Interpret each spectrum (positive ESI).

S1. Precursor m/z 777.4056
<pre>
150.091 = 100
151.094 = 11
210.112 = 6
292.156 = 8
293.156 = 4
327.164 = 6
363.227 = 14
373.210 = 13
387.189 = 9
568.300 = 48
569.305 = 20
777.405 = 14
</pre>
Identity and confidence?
Tentative composition C43H53N8O6+. Likely class: Carboxylic acids and derivatives. (p = 0.58). tR 3.1 min.
Fragment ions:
- 150.091: C9H12NO+
- 210.112: C11H16NO3+
- 293.156: C9H21N6O5+
- 327.164: C14H23N4O5+
- 568.300: C32H38N7O3+
- 777.405: C43H53N8O6+ precursor

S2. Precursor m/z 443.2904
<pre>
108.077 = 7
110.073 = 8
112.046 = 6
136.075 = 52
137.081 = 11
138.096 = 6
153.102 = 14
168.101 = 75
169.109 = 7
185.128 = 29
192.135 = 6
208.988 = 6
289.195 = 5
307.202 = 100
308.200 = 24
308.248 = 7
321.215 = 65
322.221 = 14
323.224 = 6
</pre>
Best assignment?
Tentative composition C26H39N2O4+. (p = 0.79). tR 4.0 min.
Fragment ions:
- 136.075: C8H10NO+
- 153.102: C8H13N2O+
- 168.101: C9H14NO2+
- 185.128: C9H17N2O2+
- 308.200: C21H26NO+
- 321.215: C18H29N2O3+
Ranked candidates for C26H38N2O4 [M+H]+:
- 16% alnespirone, CCCN(CCCCN1C(=O)CC2(CCCC2)CC1=O)C1COc2cccc(OC)c2C1
- 3% C#CCCCCCC(=O)N1C(OC)=CC(=O)C1CCCCNC(=O)C(C)CCCCC#C
- 81% none of these

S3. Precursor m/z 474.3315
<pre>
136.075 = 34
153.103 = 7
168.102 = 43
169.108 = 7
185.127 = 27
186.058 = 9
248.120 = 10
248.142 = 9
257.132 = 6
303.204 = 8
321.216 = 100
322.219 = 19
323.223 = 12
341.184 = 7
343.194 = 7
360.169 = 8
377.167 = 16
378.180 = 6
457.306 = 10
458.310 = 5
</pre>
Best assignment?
Likely Doscadenamide A, C#CCCCCC(C)C(=O)NCCCCC1C(OC)=CC(=O)N1C(=O)C(C)CCCCC#C (C27H40N2O4, [M+NH4]+). (p = 0.70). tR 4.4 min.
Fragment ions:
- 136.075: C8H10NO+
- 153.103: C8H13N2O+
- 168.102: C9H14NO2+
- 185.127: C9H17N2O2+
- 248.142: C18H18N+
- 257.132: C20H17+
- 321.216: C18H29N2O3+
- 323.223: C22H29NO+•
- 457.306: C27H41N2O4+ loss of NH3
Ranked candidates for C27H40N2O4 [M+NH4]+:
- 70% Doscadenamide A, C#CCCCCC(C)C(=O)NCCCCC1C(OC)=CC(=O)N1C(=O)C(C)CCCCC#C
- 30% none of these

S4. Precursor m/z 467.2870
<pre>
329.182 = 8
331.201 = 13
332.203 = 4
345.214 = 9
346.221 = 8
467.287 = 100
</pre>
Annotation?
Tentative composition C26H40N2NaO4+. (p = 0.54). tR 4.9 min.
Fragment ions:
- 329.182: C17H26N2NaO3+
- 345.214: C18H30N2NaO3+
- 346.221: C18H31N2NaO3+•
- 467.287: C26H40N2NaO4+ precursor

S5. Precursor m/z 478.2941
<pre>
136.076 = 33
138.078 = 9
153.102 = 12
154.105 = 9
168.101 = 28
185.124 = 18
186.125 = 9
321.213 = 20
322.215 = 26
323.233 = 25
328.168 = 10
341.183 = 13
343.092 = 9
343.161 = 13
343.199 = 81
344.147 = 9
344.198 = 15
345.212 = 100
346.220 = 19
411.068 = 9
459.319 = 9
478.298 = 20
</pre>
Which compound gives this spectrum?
By mass alone: 153.102 C8H13N2O+, 136.076 C8H10NO+. Often a marker: 136.076 (tyrosine immonium); isomers are possible. Formula: undetermined. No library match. tR 5.4 min.

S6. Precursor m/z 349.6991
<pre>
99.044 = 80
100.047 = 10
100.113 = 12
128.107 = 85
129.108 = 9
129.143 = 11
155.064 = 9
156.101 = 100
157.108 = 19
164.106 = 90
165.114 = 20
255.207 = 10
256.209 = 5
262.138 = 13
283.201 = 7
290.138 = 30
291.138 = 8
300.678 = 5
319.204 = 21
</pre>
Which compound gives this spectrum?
By mass alone: 128.107 C7H14NO+, 99.044 C5H7O2+. Formula: undetermined. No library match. tR 5.5 min.

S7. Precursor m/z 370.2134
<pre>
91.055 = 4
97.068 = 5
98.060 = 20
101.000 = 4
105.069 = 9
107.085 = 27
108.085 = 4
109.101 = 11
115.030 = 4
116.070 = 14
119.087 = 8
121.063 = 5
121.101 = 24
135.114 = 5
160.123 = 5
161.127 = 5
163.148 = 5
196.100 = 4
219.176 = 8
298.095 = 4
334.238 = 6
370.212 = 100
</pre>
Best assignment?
Losses from the precursor: HCl to 334.238. By mass alone: 163.148 C12H19+, 121.101 C9H13+, 116.070 C5H10NO2+, 109.101 C8H13+, 107.085 C8H11+, 105.069 C8H9+, 98.060 C5H8NO+, 91.055 C7H7+. Formula: undetermined. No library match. tR 6.0 min.

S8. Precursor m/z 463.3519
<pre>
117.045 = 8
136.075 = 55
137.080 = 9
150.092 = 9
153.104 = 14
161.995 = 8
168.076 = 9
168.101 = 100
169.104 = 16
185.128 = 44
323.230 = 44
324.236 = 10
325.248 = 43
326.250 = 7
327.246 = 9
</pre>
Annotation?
A weak lead: FA 18:1 amide of tyrosine, C27H43NO4, [M+NH4]+. (p = 0.53). tR 6.8 min.
Fragment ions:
- 136.075: C8H10NO+
- 150.092: C9H12NO+
- 168.101: C9H14NO2+
- 185.128: C9H17N2O2+
- 323.230: C18H31N2O3+
- 325.248: C18H33N2O3+

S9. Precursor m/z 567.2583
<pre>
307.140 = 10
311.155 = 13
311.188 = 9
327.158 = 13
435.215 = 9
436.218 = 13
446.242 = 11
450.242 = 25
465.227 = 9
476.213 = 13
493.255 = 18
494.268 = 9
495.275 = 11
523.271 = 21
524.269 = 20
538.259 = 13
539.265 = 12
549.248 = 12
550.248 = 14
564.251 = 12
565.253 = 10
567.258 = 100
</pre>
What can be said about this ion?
Likely formula C33H34N4O5 ([M+H]+, ion C33H35N4O5+). Likely class: Tetrapyrroles and derivatives. A better scan would help confirm this. (p = 0.90). tR 7.4 min.
Fragment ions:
- 307.140: C14H19N4O4+
- 311.188: C20H25NO2+•
- 446.242: C27H32N3O3+
- 450.242: C31H32NO2+
- 465.227: C29H29N4O2+
- 494.268: C31H34N4O2+•
- 495.275: C31H35N4O2+ loss of C2O3
- 523.271: C32H35N4O3+ loss of CO2
- 539.265: C32H35N4O4+ loss of CO
- 549.248: C33H33N4O4+ loss of H2O

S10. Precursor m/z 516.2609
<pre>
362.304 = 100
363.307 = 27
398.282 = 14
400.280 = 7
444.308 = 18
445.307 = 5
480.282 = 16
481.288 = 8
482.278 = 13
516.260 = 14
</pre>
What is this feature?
Likely formula C25H45Cl2NO4 ([M+Na]+, ion C25H45Cl2NNaO4+). Likely class: Fatty Acyls. (p = 0.81). tR 7.9 min.
Fragment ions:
- 362.304: C23H40NO2+
- 398.282: C23H41ClNO2+
- 480.282: C25H44ClNNaO4+ loss of HCl
- 516.260: C25H45Cl2NNaO4+ precursor
Ranked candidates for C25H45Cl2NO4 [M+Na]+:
- 43% Columbamide F, COCC(COC(C)=O)N(C)C(=O)CCC=CCCCCC(Cl)CCCCCCCCCl
- 57% none of these

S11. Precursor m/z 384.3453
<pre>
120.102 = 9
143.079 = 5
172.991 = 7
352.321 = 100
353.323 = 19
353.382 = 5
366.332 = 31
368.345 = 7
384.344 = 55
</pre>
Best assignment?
[M+H]+ of C23H45NO3; a weak lead is Serinolamide A, CCCCCCCCCCCCCC=CCCC(=O)N(C)C(CO)COC or something close to it. Likely class: Fatty Acyls. (p = 0.54). tR 8.3 min.
Fragment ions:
- 120.102: C5H14NO2+
- 352.321: C22H42NO2+ loss of CH4O
- 384.344: C23H46NO3+ precursor
Ranked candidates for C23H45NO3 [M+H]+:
- 54% Serinolamide A, CCCCCCCCCCCCCC=CCCC(=O)N(C)C(CO)COC
- 5% CCCCCCCCCCCCCCCC=C(C)C(=O)NC(CO)COC
- 41% none of these

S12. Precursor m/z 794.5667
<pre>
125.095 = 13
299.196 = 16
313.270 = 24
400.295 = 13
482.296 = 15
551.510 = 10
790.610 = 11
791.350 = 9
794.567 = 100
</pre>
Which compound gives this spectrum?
Tentative composition C45H81NO8P+. Likely class: Glycerophospholipids. (p = 0.74). tR 8.5 min.
Fragment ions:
- 125.095: C8H13O+
- 299.196: C13H32O5P+
- 400.295: C22H43NO3P+
- 794.567: C45H81NO8P+ precursor
Ranked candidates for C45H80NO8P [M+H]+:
- 27% CCC=CCC=CCC=CCC=CCC=CCCCCCCCC(=O)NCCOP(=O)(O)OCC(O)COC(=O)CCCCCCCCCCCCCCC
- 73% none of these

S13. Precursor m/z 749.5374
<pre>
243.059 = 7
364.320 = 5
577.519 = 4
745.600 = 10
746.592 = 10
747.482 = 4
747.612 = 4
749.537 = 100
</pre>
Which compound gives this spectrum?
The ion is C38H78NaO12+. This ion alone may not settle the call. tR 8.6 min.

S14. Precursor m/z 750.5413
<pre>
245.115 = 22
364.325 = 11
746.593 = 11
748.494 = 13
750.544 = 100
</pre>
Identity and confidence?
Probably PE 38:4, C43H78NO8P, as [M+H-H2O]+. (p = 0.72). tR 8.6 min.

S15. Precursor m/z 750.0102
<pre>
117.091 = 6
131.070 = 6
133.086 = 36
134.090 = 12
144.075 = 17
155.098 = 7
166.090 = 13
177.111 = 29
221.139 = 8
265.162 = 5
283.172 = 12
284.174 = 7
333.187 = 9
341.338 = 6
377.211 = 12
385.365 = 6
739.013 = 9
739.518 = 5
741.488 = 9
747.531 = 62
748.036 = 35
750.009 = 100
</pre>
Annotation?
By mass alone: 144.075 C5H10N3O2+, 133.086 C6H13O3+, 131.070 C6H11O3+, 117.091 C6H13O2+. Often a marker: 133.086 (polyethylene glycol unit); isomers are possible. Formula: undetermined. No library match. tR 9.0 min.

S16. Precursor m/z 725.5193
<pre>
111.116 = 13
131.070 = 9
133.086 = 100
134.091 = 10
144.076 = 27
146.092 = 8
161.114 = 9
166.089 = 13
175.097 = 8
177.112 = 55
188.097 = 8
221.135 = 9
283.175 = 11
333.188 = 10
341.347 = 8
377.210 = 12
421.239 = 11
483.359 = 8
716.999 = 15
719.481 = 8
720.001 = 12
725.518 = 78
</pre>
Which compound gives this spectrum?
By mass alone: 146.092 C5H12N3O2+, 144.076 C5H10N3O2+, 133.086 C6H13O3+, 131.070 C6H11O3+, 111.116 C8H15+. Often a marker: 133.086 (polyethylene glycol unit); isomers are possible. Formula: undetermined. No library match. tR 9.0 min.

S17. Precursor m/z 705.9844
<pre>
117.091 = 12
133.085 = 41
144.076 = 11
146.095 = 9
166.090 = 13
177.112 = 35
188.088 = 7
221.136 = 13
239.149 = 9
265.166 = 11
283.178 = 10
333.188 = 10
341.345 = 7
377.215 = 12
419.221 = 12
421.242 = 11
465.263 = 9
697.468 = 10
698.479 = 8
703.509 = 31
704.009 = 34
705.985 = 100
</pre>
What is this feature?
By mass alone: 144.076 C5H10N3O2+, 117.091 C6H13O2+. Formula: undetermined. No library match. tR 9.0 min.

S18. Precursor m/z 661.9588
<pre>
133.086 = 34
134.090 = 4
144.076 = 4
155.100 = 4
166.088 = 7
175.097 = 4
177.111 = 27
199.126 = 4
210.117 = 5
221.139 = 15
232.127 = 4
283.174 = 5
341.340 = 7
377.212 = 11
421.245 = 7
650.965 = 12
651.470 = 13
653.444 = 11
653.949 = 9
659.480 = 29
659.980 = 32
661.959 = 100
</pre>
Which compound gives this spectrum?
By mass alone: 144.076 C5H10N3O2+, 133.086 C6H13O3+. Often a marker: 133.086 (polyethylene glycol unit); isomers are possible. Formula: undetermined. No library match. tR 9.1 min.

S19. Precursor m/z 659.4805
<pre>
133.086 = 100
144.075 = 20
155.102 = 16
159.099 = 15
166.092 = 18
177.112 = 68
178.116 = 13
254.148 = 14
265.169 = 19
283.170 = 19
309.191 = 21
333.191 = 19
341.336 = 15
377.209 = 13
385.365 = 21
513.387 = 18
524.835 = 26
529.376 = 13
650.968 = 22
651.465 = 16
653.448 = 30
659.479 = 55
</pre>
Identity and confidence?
By mass alone: 133.086 C6H13O3+. Often a marker: 133.086 (polyethylene glycol unit); isomers are possible. Formula: undetermined. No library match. tR 9.1 min.

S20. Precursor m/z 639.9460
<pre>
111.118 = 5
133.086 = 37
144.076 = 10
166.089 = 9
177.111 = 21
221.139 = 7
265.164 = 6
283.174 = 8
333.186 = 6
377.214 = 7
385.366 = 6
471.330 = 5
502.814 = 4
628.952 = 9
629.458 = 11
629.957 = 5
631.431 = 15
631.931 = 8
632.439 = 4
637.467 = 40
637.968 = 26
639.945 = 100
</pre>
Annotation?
By mass alone: 133.086 C6H13O3+. Often a marker: 133.086 (polyethylene glycol unit); isomers are possible. Formula: undetermined. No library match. tR 9.1 min.

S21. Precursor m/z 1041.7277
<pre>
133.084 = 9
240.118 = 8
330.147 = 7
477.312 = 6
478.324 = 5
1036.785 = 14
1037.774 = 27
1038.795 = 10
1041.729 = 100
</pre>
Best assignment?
Tentative composition C52H106NaO18+. This ion alone may not settle the call. tR 9.3 min.

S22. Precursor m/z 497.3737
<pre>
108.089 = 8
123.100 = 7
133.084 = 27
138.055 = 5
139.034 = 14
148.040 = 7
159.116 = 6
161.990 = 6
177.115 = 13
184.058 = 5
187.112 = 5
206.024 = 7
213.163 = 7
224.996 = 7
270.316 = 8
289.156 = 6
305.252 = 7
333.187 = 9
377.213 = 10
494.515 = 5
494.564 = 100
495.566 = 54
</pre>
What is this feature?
By mass alone: 159.116 C12H15+, 138.055 C7H8NO2+. Formula: undetermined. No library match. tR 9.3 min.

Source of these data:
Species: Alcyonacea (coral)
Acquired on: maXis 4G
Preparation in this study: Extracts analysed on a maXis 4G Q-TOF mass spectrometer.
Sample: method: maXis 4G, LC-MS/MS; material: coral extract
Data set: SIO coral
Repository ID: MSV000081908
